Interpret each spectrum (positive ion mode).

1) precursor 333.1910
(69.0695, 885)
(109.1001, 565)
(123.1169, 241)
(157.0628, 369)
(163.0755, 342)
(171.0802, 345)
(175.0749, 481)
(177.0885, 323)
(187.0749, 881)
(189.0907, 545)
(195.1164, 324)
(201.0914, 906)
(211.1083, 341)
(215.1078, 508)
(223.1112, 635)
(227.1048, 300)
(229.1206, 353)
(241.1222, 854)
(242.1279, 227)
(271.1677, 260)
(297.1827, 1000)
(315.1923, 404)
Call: Reads as calcium adduct ion (CaC15H33O5+). (p = 0.62). tR 12.2 min.

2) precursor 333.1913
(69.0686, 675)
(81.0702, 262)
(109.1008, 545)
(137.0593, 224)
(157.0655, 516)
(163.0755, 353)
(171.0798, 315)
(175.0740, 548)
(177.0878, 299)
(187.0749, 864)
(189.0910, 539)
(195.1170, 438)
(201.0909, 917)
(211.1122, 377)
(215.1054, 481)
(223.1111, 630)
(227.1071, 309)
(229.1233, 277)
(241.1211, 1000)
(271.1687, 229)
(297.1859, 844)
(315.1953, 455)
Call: Reads as calcium adduct ion (CaC15H33O5+). (p = 0.62). tR 12.2 min.

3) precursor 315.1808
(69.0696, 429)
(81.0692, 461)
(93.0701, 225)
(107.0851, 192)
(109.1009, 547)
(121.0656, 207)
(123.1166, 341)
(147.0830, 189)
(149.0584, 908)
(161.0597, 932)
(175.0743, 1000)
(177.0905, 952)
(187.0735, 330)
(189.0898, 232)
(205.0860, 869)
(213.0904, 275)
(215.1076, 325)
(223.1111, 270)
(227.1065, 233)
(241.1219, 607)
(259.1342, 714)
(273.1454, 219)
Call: Reads as calcium adduct ion (CaC15H31O4+). (p = 0.64). tR 12.3 min.

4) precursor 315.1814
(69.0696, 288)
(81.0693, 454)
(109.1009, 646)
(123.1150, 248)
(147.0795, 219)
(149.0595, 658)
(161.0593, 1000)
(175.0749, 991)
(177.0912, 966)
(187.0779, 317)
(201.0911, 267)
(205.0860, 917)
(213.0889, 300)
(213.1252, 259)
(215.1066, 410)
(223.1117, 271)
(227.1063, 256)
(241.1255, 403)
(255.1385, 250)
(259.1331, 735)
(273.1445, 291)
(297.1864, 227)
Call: Reads as calcium adduct ion (CaC15H31O4+). (p = 0.64). tR 12.3 min.

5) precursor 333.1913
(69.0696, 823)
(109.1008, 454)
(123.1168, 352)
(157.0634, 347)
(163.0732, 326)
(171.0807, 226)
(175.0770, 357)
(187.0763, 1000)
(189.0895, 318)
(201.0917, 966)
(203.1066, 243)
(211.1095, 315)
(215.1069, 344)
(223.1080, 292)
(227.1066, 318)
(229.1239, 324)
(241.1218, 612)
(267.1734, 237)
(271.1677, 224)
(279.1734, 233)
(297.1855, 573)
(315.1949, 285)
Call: Reads as calcium adduct ion (CaC15H33O5+). (p = 0.62). tR 12.8 min.

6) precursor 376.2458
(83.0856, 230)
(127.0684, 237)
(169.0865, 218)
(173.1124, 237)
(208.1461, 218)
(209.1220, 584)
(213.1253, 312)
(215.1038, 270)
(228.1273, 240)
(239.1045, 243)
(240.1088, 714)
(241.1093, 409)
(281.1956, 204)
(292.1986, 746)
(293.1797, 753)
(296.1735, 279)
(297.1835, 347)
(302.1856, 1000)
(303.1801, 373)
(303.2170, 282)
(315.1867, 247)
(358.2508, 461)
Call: Ion formula probably C22H34NO4+. A better scan would help confirm this. tR 12.8 min.

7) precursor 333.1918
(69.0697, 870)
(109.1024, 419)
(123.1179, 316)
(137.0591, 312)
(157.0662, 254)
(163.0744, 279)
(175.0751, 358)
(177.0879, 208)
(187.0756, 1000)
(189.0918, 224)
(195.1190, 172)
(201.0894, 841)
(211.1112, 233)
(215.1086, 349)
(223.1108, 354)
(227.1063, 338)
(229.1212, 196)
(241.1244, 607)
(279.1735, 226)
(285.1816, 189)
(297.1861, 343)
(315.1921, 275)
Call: Reads as calcium adduct ion (CaC15H33O5+). (p = 0.62). tR 12.8 min.

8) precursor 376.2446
(126.0513, 55)
(208.1424, 72)
(209.1274, 425)
(210.1310, 80)
(212.1144, 61)
(218.1277, 115)
(227.0861, 81)
(228.1151, 58)
(239.1045, 97)
(240.1104, 145)
(258.1178, 104)
(272.1307, 80)
(275.1759, 121) = C21H23+
(292.2007, 784)
(293.1894, 789) = C21H25O+ (CH9NO3 lost)
(294.1866, 162) = C20H24NO+ (C2H10O3 lost)
(296.1751, 87)
(297.1835, 79) = C20H25O2+ (C2H9NO2 lost)
(302.1867, 1000)
(303.1856, 138)
(314.1870, 110)
(358.2486, 213)
Call: Ion formula probably C22H34NO4+. A better scan would help confirm this. (p = 0.77). tR 12.9 min.

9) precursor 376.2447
(209.1276, 326)
(210.1182, 53)
(211.0798, 50)
(215.1048, 63) = C14H15O2+
(218.1291, 95)
(219.1046, 58)
(219.1309, 57)
(230.1301, 65)
(239.1092, 54)
(240.1095, 140)
(259.1273, 77)
(275.1690, 145)
(292.2013, 713)
(293.1848, 531)
(294.1880, 173)
(296.1736, 92)
(302.1853, 1000)
(303.1840, 213)
(314.1898, 115)
(315.1753, 57)
(358.2452, 120)
(359.2507, 68)
Call: Ion formula probably C22H34NO4+. A better scan would help confirm this. (p = 0.83). tR 12.9 min.

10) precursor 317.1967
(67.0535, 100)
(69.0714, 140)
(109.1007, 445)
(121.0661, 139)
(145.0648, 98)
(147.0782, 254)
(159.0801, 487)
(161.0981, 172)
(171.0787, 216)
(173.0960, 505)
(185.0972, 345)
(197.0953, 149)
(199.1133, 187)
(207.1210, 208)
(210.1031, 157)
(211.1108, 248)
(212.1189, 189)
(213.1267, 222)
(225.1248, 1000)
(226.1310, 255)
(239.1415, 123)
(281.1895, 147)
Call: Reads as calcium adduct ion (CaC13H31N3O3+). (p = 0.56). tR 12.9 min.

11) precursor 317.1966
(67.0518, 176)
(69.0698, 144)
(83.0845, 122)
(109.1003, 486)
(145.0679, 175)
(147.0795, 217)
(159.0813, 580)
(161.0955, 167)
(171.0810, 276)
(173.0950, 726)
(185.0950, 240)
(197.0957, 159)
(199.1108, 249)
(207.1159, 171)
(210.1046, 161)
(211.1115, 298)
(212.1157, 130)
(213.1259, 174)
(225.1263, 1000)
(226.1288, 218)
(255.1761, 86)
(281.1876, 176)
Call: Reads as calcium adduct ion (CaC13H31N3O3+). (p = 0.56). tR 12.9 min.

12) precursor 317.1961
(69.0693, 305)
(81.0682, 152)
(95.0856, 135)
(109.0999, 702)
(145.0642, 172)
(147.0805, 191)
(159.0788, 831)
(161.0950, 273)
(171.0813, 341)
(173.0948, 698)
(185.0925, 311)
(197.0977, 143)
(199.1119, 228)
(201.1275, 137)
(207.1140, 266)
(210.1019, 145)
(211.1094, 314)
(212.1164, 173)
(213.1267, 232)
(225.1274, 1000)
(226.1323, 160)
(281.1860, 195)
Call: Reads as calcium adduct ion (CaC13H31N3O3+). (p = 0.56). tR 12.9 min.

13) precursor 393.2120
(95.0490, 458) = C6H7O+
(119.0838, 296) = C9H11+
(133.0992, 396) = C10H13+
(161.1264, 134) = C7H17N2O2+
(173.1278, 100) = C8H17N2O2+
(175.1465, 316) = C13H19+
(176.1528, 89)
(191.1430, 548) = C13H19O+
(192.1496, 137)
(193.1543, 102) = C8H21N2O3+
(201.1268, 320) = C14H17O+
(202.1235, 107) = C13H16NO+
(209.1480, 102)
(219.1374, 443) = C14H19O2+
(237.1554, 100)
(251.1648, 177) = C15H23O3+
(255.1611, 245)
(297.1711, 542)
(315.1915, 181) = C20H27O3+ (C4H2N2 lost)
(376.2621, 1000)
(377.2583, 133)
(377.2993, 138)
Call: Ion formula probably C24H29N2O3+. This spectrum alone may not be enough to confirm it. (p = 0.59). tR 13.2 min.
Chance of each structure for C24H28N2O3 [M+H]+: Alternarizine A, CC(C)=CCOc1ccc(CC2NC(=O)C(Cc3ccccc3)N(C)C2=O)cc1 38%; none of these 62%

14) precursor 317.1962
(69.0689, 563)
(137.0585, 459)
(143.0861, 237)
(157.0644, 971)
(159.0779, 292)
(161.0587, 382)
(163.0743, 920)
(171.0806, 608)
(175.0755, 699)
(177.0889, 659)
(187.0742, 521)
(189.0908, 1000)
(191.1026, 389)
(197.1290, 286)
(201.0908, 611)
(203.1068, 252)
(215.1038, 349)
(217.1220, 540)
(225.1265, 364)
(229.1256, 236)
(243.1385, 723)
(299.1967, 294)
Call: Reads as calcium adduct ion (CaC17H29N2O+). (p = 0.54). tR 13.5 min.

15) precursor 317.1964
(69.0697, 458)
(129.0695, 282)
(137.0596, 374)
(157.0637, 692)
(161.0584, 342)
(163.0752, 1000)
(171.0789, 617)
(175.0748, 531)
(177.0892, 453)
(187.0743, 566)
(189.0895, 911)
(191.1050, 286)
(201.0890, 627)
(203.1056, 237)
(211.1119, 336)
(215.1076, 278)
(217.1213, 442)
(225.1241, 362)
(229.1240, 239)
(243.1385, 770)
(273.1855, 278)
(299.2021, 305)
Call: Reads as calcium adduct ion (CaC11H32N3O3Na+). (p = 0.64). tR 13.5 min.

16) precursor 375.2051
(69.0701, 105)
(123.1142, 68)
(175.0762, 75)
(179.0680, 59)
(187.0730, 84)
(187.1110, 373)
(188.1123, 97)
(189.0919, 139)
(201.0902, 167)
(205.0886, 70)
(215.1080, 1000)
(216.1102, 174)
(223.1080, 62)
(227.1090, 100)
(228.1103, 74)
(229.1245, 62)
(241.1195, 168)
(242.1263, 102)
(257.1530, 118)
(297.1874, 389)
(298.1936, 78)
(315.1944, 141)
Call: Reads as calcium adduct ion (CaC18H34NO3Na+). (p = 0.58). tR 13.8 min.

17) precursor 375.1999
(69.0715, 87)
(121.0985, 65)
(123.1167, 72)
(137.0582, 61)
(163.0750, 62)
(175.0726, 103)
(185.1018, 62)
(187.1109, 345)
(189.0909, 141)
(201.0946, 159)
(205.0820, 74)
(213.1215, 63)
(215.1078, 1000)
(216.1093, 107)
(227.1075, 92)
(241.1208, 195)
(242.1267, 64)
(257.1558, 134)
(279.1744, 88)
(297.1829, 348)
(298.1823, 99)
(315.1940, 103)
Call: Reads as calcium adduct ion (CaC18H34NO3Na+). (p = 0.58). tR 13.8 min.

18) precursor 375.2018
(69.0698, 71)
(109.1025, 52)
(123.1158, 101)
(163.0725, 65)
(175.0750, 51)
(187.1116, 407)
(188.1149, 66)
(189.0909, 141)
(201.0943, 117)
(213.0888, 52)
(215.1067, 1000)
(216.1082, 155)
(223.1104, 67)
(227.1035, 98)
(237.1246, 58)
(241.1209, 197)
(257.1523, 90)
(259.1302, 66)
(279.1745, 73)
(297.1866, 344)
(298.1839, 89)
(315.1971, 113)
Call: Reads as calcium adduct ion (CaC18H34NO3Na+). (p = 0.58). tR 14.0 min.

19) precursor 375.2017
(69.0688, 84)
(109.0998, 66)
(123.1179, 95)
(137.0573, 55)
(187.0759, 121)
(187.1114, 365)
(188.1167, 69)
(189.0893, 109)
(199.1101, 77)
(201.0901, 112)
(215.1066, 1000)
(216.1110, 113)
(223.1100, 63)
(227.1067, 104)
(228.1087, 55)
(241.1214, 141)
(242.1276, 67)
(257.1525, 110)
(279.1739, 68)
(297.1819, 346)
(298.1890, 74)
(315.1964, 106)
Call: Reads as calcium adduct ion (CaC18H34NO3Na+). (p = 0.58). tR 14.0 min.

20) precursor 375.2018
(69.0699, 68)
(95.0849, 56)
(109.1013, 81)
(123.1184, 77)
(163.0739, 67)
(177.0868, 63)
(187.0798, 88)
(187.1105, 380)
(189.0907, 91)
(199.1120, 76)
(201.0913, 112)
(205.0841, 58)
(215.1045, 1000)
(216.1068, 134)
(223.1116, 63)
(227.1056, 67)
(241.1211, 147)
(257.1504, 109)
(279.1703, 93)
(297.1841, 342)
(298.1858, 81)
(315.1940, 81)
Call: Reads as calcium adduct ion (CaC18H34NO3Na+). (p = 0.58). tR 14.0 min.

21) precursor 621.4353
(123.1170, 143) = C9H15+
(147.0796, 138) = C10H11O+
(155.0865, 163) = C12H11+
(157.0948, 152)
(159.0802, 467) = C11H11O+
(159.1156, 196) = C12H15+
(161.0911, 138)
(171.0790, 186) = C12H11O+
(173.0967, 333) = C12H13O+
(174.0959, 171)
(201.1240, 190)
(211.1497, 459) = C16H19+
(227.1426, 315) = C16H19O+
(229.1682, 174)
(257.1870, 545) = C18H25O+
(267.2118, 1000) = C20H27+
(268.2243, 187)
(283.2059, 698) = C20H27O+
(284.2107, 129)
(301.2171, 526) = C20H29O2+
(302.2226, 143)
(313.2065, 126)
Call: Ion formula probably C36H61O8+. (p = 0.58). tR 14.0 min.

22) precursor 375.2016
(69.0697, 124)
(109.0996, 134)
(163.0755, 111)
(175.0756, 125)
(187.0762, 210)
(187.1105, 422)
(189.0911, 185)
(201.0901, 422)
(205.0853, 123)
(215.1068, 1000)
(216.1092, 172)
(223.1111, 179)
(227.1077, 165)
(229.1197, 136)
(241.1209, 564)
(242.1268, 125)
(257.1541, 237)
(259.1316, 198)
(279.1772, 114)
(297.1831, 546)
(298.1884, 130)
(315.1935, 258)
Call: Reads as calcium adduct ion (CaC18H34NO3Na+). (p = 0.58). tR 14.2 min.

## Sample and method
Organism or sample type: Eremophila spuria
MS platform: micrOTOF-Q II
Preparation in this study: Leaf material extracted (weight normalised), 50% acetonitrile extract, LC-MS/MS on micrOTOF-Q II, used for feature-based molecular networking.
Phylogenetic clade: h12
Setting: eremean
Material: leaf extract
Data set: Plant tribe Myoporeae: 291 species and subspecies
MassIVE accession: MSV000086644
